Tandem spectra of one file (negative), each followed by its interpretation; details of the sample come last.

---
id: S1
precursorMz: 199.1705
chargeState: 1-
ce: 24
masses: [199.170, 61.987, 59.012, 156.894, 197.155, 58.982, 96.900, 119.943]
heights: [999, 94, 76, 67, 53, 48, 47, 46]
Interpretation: Best ion formula, uncertain: C12H23O2-. Elutes at 336 s.

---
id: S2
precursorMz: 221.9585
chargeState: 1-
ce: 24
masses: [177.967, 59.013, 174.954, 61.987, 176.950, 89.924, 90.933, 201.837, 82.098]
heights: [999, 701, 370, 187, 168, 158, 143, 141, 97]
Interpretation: Likely inorganic or metal-containing ion. Estimated probability 0.80. Elutes at 336 s.

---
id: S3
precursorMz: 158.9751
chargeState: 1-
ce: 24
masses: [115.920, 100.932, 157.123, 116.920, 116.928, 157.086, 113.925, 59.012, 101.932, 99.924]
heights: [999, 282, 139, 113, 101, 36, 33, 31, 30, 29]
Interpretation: Likely inorganic or metal-containing ion. Estimated probability 0.80. Elutes at 340 s.

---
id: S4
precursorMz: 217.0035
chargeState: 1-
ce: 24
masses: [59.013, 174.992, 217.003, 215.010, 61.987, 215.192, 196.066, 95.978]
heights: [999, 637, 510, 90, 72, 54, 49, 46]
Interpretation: Mass differences fit C2H2O to 174.992. Ranked ion formulas (unconfirmed): C5H5N4O4S- (score 0.62, explains 66%); C4H11O6P2- (score 0.34, explains 66%). The first would be C5H6N4O4S as [M-H]-. Elutes at 341 s.

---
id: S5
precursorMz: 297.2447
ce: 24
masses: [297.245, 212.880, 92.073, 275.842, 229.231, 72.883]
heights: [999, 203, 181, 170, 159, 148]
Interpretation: Ion formula C18H33O3-; adduct and structure open. This scan alone may not settle the call. The spectrum may be mixed. Elutes at 339 s.

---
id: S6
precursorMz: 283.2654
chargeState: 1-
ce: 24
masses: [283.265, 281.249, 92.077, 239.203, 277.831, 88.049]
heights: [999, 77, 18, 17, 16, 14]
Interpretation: Ion formula C18H35O2-; adduct and structure open. Elutes at 339 s.

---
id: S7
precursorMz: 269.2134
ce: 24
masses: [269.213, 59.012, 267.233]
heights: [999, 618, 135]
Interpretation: Best ion formula, uncertain: C16H29O3-. Estimated probability 0.53. The spectrum may be mixed. Elutes at 338 s.

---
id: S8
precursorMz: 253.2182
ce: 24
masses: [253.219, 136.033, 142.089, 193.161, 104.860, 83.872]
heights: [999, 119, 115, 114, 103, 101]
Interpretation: Best ion formula, uncertain: C16H29O2-. This scan alone may not settle the call. Elutes at 338 s.

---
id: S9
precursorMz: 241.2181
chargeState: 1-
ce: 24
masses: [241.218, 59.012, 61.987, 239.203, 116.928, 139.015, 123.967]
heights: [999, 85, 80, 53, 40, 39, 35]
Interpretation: Best ion formula, uncertain: C15H29O2-. Elutes at 337 s.

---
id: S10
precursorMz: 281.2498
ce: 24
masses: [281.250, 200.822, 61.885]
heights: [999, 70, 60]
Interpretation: Best ion formula, uncertain: C18H33O2-. This scan alone may not settle the call. Elutes at 337 s.

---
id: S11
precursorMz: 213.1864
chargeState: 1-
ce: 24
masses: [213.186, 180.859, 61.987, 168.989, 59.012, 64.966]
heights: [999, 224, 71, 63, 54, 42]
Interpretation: Best ion formula, uncertain: C13H25O2-. Elutes at 337 s.

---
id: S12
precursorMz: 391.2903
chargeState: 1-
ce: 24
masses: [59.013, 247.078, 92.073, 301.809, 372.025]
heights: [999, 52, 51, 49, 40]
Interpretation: Ranked ion formulas (unconfirmed): C21H43O4S- (score 0.13, explains 53%). Elutes at 341 s.

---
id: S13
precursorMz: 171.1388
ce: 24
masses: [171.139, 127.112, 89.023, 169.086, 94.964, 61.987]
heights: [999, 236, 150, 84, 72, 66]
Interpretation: Best ion formula, uncertain: C10H19O2-. This scan alone may not settle the call. The spectrum may be mixed. Elutes at 342 s.

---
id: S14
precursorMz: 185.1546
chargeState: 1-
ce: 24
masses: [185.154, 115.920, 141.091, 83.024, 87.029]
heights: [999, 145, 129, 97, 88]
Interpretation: Best ion formula, uncertain: C11H21O2-. Elutes at 336 s.

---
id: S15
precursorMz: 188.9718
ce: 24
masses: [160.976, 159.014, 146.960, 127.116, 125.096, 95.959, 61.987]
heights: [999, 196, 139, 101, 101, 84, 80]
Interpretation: Mass differences fit CO to 160.976, C2H2O to 146.960. Elutes at 342 s.

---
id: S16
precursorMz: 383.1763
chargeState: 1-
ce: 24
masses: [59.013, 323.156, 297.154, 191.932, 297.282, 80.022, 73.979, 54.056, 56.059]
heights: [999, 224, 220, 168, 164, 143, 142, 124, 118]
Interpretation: Mass differences fit C2H4O2 to 323.156. Elutes at 341 s.

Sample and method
Species: Homo sapiens
Acquired on: Thermo Q Exactive Orbitrap
Preparation in this study: Cells extracted with cold methanol (2e6 cells/mL), 30 min at -20C, clarified by centrifugation. Reversed-phase UPLC HSS T3, Q Exactive Orbitrap, top10 DDA, positive and negative modes; LipidSearch.
Genotype: IFITM3 overexpression
Material: cultured cells
Strain: K562
Sample: group: K562 Oe-IFITM3; chromatography: Reversed phase; ACQUITY UPLC HSS T3 (150 x 2.1mm,1.8um)
Dataset: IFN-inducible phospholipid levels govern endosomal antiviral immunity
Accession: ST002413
